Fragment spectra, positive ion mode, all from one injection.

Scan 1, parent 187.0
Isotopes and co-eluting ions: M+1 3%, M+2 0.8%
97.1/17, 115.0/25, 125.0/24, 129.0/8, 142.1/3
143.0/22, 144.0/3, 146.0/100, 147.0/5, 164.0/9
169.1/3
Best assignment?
Reads as inorganic or metal-containing ion. This scan alone may not settle the call. Observed at 1779 s. Collision energy 35.

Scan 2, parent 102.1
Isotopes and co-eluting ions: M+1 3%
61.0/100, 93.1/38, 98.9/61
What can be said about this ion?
Best ion formula, uncertain: C5H12NO+. This scan alone may not settle the call. Observed at 1779 s. Collision energy 35.

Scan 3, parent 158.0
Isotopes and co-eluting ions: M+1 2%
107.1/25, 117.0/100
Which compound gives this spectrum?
Reads as inorganic or metal-containing ion. This scan alone may not settle the call. Observed at 1781 s. Collision energy 35.

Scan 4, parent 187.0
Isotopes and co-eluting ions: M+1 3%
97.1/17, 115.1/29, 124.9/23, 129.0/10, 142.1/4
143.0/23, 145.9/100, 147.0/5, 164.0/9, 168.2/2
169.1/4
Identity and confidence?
Reads as inorganic or metal-containing ion. This scan alone may not settle the call. Observed at 1782 s. Collision energy 35.

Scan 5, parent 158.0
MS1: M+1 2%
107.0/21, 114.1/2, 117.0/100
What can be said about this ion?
Reads as inorganic or metal-containing ion. This scan alone may not settle the call. Observed at 1783 s. Collision energy 35.

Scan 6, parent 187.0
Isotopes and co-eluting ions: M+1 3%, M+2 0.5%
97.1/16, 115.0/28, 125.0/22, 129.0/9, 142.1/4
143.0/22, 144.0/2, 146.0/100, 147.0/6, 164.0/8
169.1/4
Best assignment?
Reads as inorganic or metal-containing ion. This scan alone may not settle the call. Observed at 1784 s. Collision energy 35.

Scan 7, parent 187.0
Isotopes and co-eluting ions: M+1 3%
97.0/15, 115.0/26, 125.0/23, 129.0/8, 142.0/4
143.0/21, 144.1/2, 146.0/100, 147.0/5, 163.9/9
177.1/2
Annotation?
Reads as inorganic or metal-containing ion. This scan alone may not settle the call. Observed at 1787 s. Collision energy 35.

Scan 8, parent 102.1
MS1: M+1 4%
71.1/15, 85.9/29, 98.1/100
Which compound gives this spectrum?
Best ion formula, uncertain: C5H12NO+. This scan alone may not settle the call. Observed at 1790 s. Collision energy 35.

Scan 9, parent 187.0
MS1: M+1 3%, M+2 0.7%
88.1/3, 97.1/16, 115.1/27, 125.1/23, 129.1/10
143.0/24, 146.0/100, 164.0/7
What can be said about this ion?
Reads as inorganic or metal-containing ion. This scan alone may not settle the call. Observed at 1790 s. Collision energy 35.

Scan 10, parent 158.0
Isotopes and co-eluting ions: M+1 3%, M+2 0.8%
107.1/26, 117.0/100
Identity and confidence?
Reads as inorganic or metal-containing ion. This scan alone may not settle the call. Observed at 1791 s. Collision energy 35.

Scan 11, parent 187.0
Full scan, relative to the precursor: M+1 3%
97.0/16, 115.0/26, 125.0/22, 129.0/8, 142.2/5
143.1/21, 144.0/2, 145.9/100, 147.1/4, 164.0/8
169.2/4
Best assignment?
Reads as inorganic or metal-containing ion. This scan alone may not settle the call. Observed at 1792 s. Collision energy 35.

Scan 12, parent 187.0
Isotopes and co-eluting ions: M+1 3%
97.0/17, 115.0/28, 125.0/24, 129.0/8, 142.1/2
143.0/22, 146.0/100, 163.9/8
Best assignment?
Reads as inorganic or metal-containing ion. This scan alone may not settle the call. Observed at 1795 s. Collision energy 35.

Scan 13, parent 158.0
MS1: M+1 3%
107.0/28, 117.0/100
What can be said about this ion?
Reads as inorganic or metal-containing ion. This scan alone may not settle the call. Observed at 1796 s. Collision energy 35.

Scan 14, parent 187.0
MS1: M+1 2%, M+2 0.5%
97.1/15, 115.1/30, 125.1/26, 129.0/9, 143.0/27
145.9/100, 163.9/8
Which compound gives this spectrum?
Reads as inorganic or metal-containing ion. This scan alone may not settle the call. Observed at 1798 s. Collision energy 35.

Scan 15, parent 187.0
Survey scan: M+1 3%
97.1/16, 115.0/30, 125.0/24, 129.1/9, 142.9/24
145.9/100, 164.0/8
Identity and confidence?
Reads as inorganic or metal-containing ion. This scan alone may not settle the call. Observed at 1800 s. Collision energy 35.

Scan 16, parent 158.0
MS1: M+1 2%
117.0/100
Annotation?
Reads as inorganic or metal-containing ion. This scan alone may not settle the call. Observed at 1801 s. Collision energy 35.

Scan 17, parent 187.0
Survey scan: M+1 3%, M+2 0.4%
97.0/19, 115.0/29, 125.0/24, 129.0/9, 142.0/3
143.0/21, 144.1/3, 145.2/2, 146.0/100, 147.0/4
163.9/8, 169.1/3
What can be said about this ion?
Reads as inorganic or metal-containing ion. This scan alone may not settle the call. Observed at 1802 s. Collision energy 35.

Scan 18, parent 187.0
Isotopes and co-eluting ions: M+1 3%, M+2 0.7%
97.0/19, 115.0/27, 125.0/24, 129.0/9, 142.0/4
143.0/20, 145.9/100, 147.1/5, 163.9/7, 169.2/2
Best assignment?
Reads as inorganic or metal-containing ion. This scan alone may not settle the call. Observed at 1807 s. Collision energy 35.

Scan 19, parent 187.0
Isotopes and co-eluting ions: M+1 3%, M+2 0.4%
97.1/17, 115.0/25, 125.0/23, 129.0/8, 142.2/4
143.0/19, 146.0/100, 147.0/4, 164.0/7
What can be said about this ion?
Reads as inorganic or metal-containing ion. This scan alone may not settle the call. Observed at 1810 s. Collision energy 35.

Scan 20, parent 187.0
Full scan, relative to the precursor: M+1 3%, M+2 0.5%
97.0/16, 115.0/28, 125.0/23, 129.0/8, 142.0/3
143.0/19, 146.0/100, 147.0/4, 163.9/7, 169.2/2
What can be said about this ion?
Reads as inorganic or metal-containing ion. This scan alone may not settle the call. Observed at 1813 s. Collision energy 35.

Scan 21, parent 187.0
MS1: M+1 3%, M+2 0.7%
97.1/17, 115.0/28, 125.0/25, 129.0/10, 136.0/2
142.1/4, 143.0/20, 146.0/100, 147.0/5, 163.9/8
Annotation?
Reads as inorganic or metal-containing ion. This scan alone may not settle the call. Observed at 1815 s. Collision energy 35.

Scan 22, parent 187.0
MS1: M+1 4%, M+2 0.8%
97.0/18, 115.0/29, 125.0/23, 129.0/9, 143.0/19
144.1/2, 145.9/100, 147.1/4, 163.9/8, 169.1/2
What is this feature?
Reads as inorganic or metal-containing ion. This scan alone may not settle the call. Observed at 1818 s. Collision energy 35.

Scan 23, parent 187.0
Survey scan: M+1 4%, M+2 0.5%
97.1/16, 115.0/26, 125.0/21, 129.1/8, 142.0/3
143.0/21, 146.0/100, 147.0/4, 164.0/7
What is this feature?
Reads as inorganic or metal-containing ion. This scan alone may not settle the call. Observed at 1820 s. Collision energy 35.

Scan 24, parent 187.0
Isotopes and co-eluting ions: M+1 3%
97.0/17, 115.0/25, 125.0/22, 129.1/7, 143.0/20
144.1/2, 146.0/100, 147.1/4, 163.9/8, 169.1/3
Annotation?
Reads as inorganic or metal-containing ion. This scan alone may not settle the call. Observed at 1823 s. Collision energy 35.

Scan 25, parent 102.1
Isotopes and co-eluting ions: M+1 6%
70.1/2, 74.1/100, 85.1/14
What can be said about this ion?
Best ion formula, uncertain: C5H12NO+. This scan alone may not settle the call. Observed at 1823 s. Collision energy 35.

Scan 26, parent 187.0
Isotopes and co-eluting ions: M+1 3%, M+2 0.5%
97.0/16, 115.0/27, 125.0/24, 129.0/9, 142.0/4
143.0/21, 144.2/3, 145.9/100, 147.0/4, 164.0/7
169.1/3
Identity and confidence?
Reads as inorganic or metal-containing ion. This scan alone may not settle the call. Observed at 1826 s. Collision energy 35.

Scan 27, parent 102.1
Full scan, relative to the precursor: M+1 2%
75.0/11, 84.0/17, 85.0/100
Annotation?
Best ion formula, uncertain: C5H12NO+. This scan alone may not settle the call. Observed at 1826 s. Collision energy 35.

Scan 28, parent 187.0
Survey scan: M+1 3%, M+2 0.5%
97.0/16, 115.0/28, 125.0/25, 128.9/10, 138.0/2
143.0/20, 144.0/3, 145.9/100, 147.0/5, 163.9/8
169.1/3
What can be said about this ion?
Reads as inorganic or metal-containing ion. This scan alone may not settle the call. Observed at 1828 s. Collision energy 35.

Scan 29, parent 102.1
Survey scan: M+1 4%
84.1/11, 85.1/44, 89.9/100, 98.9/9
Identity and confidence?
Best ion formula, uncertain: C5H12NO+. Observed at 1831 s. Collision energy 35.

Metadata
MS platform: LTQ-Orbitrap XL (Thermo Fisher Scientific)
Sample metadata: blank or medium control
Project: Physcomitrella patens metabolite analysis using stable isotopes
